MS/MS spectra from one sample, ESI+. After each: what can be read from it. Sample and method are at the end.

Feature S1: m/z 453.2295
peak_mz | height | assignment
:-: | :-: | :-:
435.220 | 66 | C28H27N4O+
436.224 | 6 | 
453.231 | 100 | precursor
Result: Tentative composition C28H29N4O2+. This scan alone may not settle the call. (p = 0.72). Retention time: 1.8 min.

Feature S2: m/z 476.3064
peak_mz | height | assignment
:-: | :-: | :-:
73.029 | 5 | C3H5O2+
87.044 | 100 | C4H7O2+
89.060 | 30 | C4H9O2+
95.049 | 6 | C6H7O+
113.060 | 17 | C6H9O2+
131.070 | 19 | C6H11O3+
133.086 | 18 | 
157.086 | 5 | C8H13O3+
175.096 | 8 | C8H15O4+
177.112 | 6 | C8H17O4+
219.123 | 8 | C10H19O5+
395.228 | 8 | C18H35O9+
476.306 | 6 | precursor
Result: Likely decaethylene glycol, OCCOCCOCCOCCOCCOCCOCCOCCOCCOCCO (C20H42O11, [M+NH4]+). Class: Organooxygen compounds. (p = 0.73). Retention time: 1.8 min.
Structure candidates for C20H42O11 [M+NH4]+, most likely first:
0.73 decaethylene glycol, OCCOCCOCCOCCOCCOCCOCCOCCOCCOCCO
0.03 COC(COCCOCCOCCOCCOCCOCCOCCOCCO)OC
0.24 not listed

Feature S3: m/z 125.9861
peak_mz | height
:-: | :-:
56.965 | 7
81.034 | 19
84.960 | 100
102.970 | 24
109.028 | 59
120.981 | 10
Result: Reads as inorganic or metal-containing ion. (p = 0.80). Retention time: 1.9 min.

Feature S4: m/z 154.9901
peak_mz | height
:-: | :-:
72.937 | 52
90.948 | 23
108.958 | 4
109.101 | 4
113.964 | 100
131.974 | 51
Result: Reads as inorganic or metal-containing ion. (p = 0.80). Retention time: 1.9 min.

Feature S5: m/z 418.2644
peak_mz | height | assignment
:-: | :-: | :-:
73.029 | 4 | C3H5O2+
87.044 | 100 | C4H7O2+
89.060 | 62 | C4H9O2+
90.063 | 14 | 
91.064 | 6 | 
113.060 | 11 | C6H9O2+
131.070 | 15 | C6H11O3+
133.086 | 29 | 
134.089 | 9 | 
135.090 | 6 | 
175.096 | 11 | C8H15O4+
177.112 | 5 | C8H17O4+
351.202 | 4 | C16H31O8+
Result: Tentatively COC(O)COCCOCCOCCOCCOCCOCCOCCO or a related isomer (C17H36O10, [M+NH4]+). (p = 0.50). Retention time: 1.9 min.
Structure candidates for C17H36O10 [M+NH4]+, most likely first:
0.17 COC(O)COCCOCCOCCOCCOCCOCCOCCO
0.83 not listed

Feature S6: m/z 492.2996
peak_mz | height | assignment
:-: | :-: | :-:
73.029 | 5 | C3H5O2+
87.044 | 100 | C4H7O2+
89.060 | 29 | C4H9O2+
95.049 | 4 | C6H7O+
113.060 | 17 | C6H9O2+
131.070 | 12 | C6H11O3+
133.086 | 15 | 
157.086 | 5 | C8H13O3+
175.096 | 5 | C8H15O4+
Result: Tentatively OCCOCCOCCOCCOCCOOCCOCCOCCOCCOCCO or a related isomer (C20H42O12, [M+NH4]+). Class: Organooxygen compounds. (p = 0.52). Retention time: 1.9 min.
Structure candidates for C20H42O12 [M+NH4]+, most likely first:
0.20 OCCOCCOCCOCCOCCOOCCOCCOCCOCCOCCO
0.80 not listed

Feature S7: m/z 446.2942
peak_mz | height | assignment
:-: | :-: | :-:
87.044 | 19 | C4H7O2+
89.060 | 100 | C4H9O2+
103.039 | 46 | C4H7O3+
131.070 | 6 | C6H11O3+
133.086 | 67 | 
147.065 | 6 | C6H11O4+
177.112 | 20 | C8H17O4+
191.091 | 4 | C8H15O5+
415.253 | 12 | C18H39O10+
Result: C19H44NO10+; most likely C19H40O10 as [M+NH4]+. No structure assigned. Class: Organooxygen compounds. (p = 0.85). Retention time: 1.9 min.
Structure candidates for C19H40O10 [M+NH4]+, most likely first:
0.46 nonaethylene glycol monomethyl ether, COCCOCCOCCOCCOCCOCCOCCOCCOCCO
0.54 not listed

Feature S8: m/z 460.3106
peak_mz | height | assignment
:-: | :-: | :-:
87.044 | 6 | C4H7O2+
89.060 | 100 | C4H9O2+
133.086 | 75 | 
177.112 | 24 | C8H17O4+
221.138 | 5 | C10H21O5+
415.254 | 23 | C18H39O10+
460.311 | 8 | precursor
Result: [M+NH4]+ of C20H42O10; best candidate, uncertain: PEG-10EO, CCOCCOCCOCCOCCOCCOCCOCCOCCOCCO. Class: Organooxygen compounds. (p = 0.55). Retention time: 1.9 min.
Structure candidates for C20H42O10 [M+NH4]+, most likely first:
0.55 PEG-10EO, CCOCCOCCOCCOCCOCCOCCOCCOCCOCCO
0.45 not listed

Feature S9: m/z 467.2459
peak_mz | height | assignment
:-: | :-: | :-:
435.220 | 75 | C18H36NaO10+
436.223 | 7 | 
467.246 | 100 | precursor
Result: C19H40NaO11+; most likely C19H40O11 as [M+Na]+. No structure assigned. This ion alone may not settle the call. (p = 0.85). Retention time: 1.9 min.

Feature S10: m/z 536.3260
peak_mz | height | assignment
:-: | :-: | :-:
73.029 | 5 | C3H5O2+
87.044 | 100 | C4H7O2+
89.060 | 35 | C4H9O2+
95.049 | 5 | C6H7O+
113.060 | 20 | C6H9O2+
131.070 | 12 | C6H11O3+
133.086 | 19 | 
157.086 | 4 | C8H13O3+
175.096 | 4 | C8H15O4+
177.112 | 5 | C8H17O4+
Result: C22H50NO13+; most likely C22H46O13 as [M+NH4]+. No structure assigned. (p = 0.84). Retention time: 2.0 min.

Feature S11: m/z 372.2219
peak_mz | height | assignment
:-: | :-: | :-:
59.050 | 18 | C3H7O+
89.060 | 43 | C4H9O2+
117.055 | 100 | C5H9O3+
133.086 | 27 | 
161.081 | 10 | C7H13O4+
177.112 | 6 | C8H17O4+
355.196 | 9 | C15H31O9+
Result: Likely COC(=O)COCCOCCOCCOCCOCCOCCO (C15H30O9, [M+NH4]+). (p = 0.73). Retention time: 2.0 min.
Structure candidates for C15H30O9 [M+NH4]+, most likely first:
0.73 COC(=O)COCCOCCOCCOCCOCCOCCO
0.05 O=C(O)CCOCCOCCOCCOCCOCCOCCO
0.22 not listed

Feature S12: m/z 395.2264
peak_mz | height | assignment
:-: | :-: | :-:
59.050 | 4 | C3H7O+
73.029 | 5 | C3H5O2+
87.044 | 100 | C4H7O2+
89.060 | 15 | C4H9O2+
113.060 | 13 | C6H9O2+
131.070 | 8 | C6H11O3+
133.086 | 5 | 
Result: C18H35O9+; most likely C18H34O9 as [M+H]+. No structure assigned. (p = 0.85). Retention time: 2.0 min.
Structure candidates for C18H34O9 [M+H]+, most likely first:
0.17 C=COCCOCCOCCOCCOCCOCCOCCOC(C)=O
0.05 C=COCCOCCOCCOCCOCCOCCOCCC(=O)OC
0.04 C#COCCOCCOCCOCCOCCOCCOCCOCCO
0.03 CC(=O)OCCOCCOCCOCCOCCOCC1COC(C)(C)O1 (in silico)
0.71 not listed

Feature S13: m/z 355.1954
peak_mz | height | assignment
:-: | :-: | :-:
59.050 | 27 | C3H7O+
73.029 | 6 | C3H5O2+
89.060 | 45 | C4H9O2+
117.055 | 100 | C5H9O3+
133.086 | 21 | 
161.081 | 6 | C7H13O4+
Result: [M+H]+ of C15H30O9; best candidate, uncertain: COC(=O)COCCOCCOCCOCCOCCOCCO. Class: Carboxylic acids and derivatives. (p = 0.62). Retention time: 2.0 min.
Structure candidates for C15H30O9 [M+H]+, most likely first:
0.62 COC(=O)COCCOCCOCCOCCOCCOCCO
0.38 not listed

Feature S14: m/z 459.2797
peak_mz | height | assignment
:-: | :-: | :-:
87.044 | 7 | C4H7O2+
89.060 | 100 | C4H9O2+
133.086 | 50 | 
177.112 | 10 | C8H17O4+
Result: [M+H]+ of C20H42O11; best candidate, uncertain: decaethylene glycol, OCCOCCOCCOCCOCCOCCOCCOCCOCCOCCO. Class: Organooxygen compounds. (p = 0.67). Retention time: 2.0 min.
Structure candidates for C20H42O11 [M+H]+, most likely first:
0.67 decaethylene glycol, OCCOCCOCCOCCOCCOCCOCCOCCOCCOCCO
0.33 not listed

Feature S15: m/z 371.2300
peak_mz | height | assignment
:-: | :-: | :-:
59.050 | 16 | C3H7O+
87.044 | 6 | C4H7O2+
89.060 | 76 | C4H9O2+
117.055 | 100 | C5H9O3+
133.086 | 43 | 
161.081 | 11 | C7H13O4+
177.112 | 10 | C8H17O4+
355.196 | 10 | C15H31O9+
Result: Tentatively Octaethylene glycol, OCCOCCOCCOCCOCCOCCOCCOCCO or a related isomer (C16H34O9, [M+H]+). (p = 0.70). Retention time: 2.0 min.
Structure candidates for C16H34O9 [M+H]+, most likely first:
0.37 Octaethylene glycol, OCCOCCOCCOCCOCCOCCOCCOCCO
0.63 not listed

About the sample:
Source given for the study: environmental samples
Acquired on: Q Exactive
Preparation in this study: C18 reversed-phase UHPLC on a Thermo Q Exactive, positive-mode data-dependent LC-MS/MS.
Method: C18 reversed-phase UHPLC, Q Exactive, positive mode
Dataset: EMP 500 Metabolomics
